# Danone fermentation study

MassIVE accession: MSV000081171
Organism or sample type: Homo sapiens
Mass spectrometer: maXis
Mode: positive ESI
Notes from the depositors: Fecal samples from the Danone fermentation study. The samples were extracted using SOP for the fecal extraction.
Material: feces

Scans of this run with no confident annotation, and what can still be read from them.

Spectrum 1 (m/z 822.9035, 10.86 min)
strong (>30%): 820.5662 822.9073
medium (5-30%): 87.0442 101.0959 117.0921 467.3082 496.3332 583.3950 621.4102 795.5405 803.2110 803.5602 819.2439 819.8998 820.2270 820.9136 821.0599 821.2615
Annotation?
Small ions: 101.0959 C6H13O+, 87.0442 C4H7O2+. No formula scored well. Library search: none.

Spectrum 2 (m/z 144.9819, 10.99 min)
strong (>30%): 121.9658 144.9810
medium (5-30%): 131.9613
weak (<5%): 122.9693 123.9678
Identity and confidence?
Reads as inorganic or metal-containing ion.

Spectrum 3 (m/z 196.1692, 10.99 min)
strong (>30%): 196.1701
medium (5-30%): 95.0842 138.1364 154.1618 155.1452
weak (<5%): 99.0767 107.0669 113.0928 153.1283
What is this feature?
The ion is C12H22NO+. This scan alone may not settle the call.

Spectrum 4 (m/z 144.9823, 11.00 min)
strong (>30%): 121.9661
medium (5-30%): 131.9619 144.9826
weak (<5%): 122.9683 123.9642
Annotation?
Reads as inorganic or metal-containing ion.

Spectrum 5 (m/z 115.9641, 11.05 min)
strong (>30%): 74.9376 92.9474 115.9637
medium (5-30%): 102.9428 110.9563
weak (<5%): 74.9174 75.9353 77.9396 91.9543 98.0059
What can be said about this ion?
Reads as inorganic or metal-containing ion.

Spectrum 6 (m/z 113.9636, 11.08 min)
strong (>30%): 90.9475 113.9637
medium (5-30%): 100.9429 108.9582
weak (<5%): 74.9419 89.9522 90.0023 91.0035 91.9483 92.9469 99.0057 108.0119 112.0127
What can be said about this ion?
Reads as inorganic or metal-containing ion.

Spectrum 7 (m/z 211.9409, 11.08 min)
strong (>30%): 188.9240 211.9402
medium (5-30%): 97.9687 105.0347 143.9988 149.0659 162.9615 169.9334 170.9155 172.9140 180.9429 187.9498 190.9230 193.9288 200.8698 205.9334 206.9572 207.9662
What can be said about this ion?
Reads as inorganic or metal-containing ion.

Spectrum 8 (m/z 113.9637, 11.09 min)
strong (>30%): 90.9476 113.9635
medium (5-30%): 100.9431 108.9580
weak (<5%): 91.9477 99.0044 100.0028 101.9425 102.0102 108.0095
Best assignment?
Reads as inorganic or metal-containing ion.

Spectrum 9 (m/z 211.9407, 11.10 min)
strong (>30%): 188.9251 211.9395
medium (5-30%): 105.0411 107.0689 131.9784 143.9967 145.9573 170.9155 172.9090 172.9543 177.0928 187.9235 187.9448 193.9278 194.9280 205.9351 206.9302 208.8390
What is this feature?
Reads as inorganic or metal-containing ion.

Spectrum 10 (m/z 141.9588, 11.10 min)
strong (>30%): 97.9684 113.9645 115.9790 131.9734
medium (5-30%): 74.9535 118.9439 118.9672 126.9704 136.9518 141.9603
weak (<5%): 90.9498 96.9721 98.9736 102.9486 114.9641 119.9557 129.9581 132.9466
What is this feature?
Reads as inorganic or metal-containing ion.

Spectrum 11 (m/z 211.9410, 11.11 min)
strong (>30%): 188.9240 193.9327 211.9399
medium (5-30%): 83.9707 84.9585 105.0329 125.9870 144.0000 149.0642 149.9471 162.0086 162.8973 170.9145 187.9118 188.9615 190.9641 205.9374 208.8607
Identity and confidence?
Reads as inorganic or metal-containing ion.

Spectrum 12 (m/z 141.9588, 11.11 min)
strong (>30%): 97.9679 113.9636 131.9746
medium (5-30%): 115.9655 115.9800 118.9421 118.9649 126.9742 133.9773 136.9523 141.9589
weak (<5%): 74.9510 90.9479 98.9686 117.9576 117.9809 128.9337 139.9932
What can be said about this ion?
Reads as inorganic or metal-containing ion.

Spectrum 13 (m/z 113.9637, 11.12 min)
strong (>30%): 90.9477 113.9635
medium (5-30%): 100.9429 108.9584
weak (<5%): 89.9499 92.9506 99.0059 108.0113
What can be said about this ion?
Reads as inorganic or metal-containing ion.

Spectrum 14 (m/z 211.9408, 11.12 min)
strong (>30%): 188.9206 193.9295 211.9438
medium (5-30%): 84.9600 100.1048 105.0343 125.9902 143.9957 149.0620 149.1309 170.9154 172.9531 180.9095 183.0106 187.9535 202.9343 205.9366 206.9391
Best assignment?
Reads as inorganic or metal-containing ion.

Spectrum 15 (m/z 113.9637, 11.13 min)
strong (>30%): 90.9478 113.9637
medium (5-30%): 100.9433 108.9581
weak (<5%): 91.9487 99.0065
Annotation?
Likely iron adduct ion: FeC2H4NO+.

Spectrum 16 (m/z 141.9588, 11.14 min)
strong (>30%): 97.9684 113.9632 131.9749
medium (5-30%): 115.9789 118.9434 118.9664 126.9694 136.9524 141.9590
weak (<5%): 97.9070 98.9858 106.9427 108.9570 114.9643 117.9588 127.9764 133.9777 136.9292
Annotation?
Reads as inorganic or metal-containing ion.

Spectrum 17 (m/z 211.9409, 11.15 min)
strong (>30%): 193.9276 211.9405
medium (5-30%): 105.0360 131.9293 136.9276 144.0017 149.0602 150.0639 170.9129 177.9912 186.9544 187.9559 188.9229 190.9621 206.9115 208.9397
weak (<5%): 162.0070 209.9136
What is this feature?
Reads as inorganic or metal-containing ion.

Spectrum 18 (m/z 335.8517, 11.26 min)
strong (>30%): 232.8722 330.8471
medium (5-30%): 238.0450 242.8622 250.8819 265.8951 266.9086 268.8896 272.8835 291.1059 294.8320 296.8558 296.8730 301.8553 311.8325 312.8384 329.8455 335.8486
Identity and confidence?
Reads as inorganic or metal-containing ion.

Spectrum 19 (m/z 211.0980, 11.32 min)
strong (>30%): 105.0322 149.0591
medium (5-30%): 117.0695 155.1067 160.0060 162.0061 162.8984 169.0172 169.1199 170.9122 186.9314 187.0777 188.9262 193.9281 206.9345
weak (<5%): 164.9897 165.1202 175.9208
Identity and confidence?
Small ions: 155.1067 C9H15O2+, 117.0695 C9H9+. No formula scored well. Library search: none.

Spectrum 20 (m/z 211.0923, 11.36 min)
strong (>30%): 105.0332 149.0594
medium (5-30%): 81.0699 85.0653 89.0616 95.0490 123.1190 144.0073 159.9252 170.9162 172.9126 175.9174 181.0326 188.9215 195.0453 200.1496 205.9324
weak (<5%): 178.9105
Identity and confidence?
Small ions: 85.0653 C5H9O+, 81.0699 C6H9+. No formula scored well. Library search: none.

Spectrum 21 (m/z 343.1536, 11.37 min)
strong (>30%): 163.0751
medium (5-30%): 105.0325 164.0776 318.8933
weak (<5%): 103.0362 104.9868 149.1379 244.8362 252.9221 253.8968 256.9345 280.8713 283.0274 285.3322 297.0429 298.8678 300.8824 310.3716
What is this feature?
[M+H]+ of C20H22O5; best candidate, uncertain: Di(propylene glycol) dibenzoate, CC(COCC(C)OC(=O)c1ccccc1)OC(=O)c1ccccc1. This scan alone may not settle the call.
Peak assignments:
  163.0751 = C10H11O2+
  105.0325 = C7H5O+
Structure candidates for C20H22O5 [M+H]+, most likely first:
  Di(propylene glycol) dibenzoate, CC(COCC(C)OC(=O)c1ccccc1)OC(=O)c1ccccc1 0.53
  2-(2-benzoyloxypropoxy)propyl benzoate, CC(COC(=O)c1ccccc1)OCC(C)OC(=O)c1ccccc1 0.06
  3-(3-benzoyloxypropoxy)propyl benzoate, O=C(OCCCOCCCOC(=O)c1ccccc1)c1ccccc1 0.04
  none of these 0.37

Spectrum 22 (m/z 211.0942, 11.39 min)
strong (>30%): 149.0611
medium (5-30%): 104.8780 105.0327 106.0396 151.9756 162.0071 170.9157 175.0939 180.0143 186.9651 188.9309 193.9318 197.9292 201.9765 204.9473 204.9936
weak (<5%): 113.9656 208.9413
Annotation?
Tentative composition C9H16NaO4+. This spectrum alone may not be enough to confirm it.

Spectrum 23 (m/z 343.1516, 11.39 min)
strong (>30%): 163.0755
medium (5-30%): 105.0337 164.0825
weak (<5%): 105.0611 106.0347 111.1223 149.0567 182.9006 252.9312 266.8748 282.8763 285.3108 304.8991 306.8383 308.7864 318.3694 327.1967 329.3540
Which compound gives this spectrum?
No formula scored well. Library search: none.

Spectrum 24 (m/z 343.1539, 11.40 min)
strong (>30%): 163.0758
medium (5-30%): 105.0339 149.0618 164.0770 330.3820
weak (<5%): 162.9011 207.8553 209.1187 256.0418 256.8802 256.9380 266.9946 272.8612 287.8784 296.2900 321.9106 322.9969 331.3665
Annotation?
[M+H]+ of C20H22O5; a weak lead is Di(propylene glycol) dibenzoate, CC(COCC(C)OC(=O)c1ccccc1)OC(=O)c1ccccc1 or something close to it. This scan alone may not settle the call.
Peak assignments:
  163.0758 = C10H11O2+
  105.0339 = C7H5O+
Structure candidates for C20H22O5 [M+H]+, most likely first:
  Di(propylene glycol) dibenzoate, CC(COCC(C)OC(=O)c1ccccc1)OC(=O)c1ccccc1 0.46
  2-(2-benzoyloxypropoxy)propyl benzoate, CC(COC(=O)c1ccccc1)OCC(C)OC(=O)c1ccccc1 0.06
  3-(3-benzoyloxypropoxy)propyl benzoate, O=C(OCCCOCCCOC(=O)c1ccccc1)c1ccccc1 0.05
  none of these 0.43

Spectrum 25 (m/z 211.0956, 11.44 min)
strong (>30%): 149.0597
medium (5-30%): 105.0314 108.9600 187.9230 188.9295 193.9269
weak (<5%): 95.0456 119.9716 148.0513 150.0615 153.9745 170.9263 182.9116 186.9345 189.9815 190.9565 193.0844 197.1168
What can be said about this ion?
Likely 2-(2-Hydroxyethoxy)ethyl benzoate, O=C(OCCOCCO)c1ccccc1 (C11H14O4, [M+H]+). This scan alone may not settle the call.
Peak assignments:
  149.0597 = C9H9O2+ (loss of C2H6O2)
Structure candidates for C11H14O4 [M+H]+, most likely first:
  2-(2-Hydroxyethoxy)ethyl benzoate, O=C(OCCOCCO)c1ccccc1 0.76
  none of these 0.24
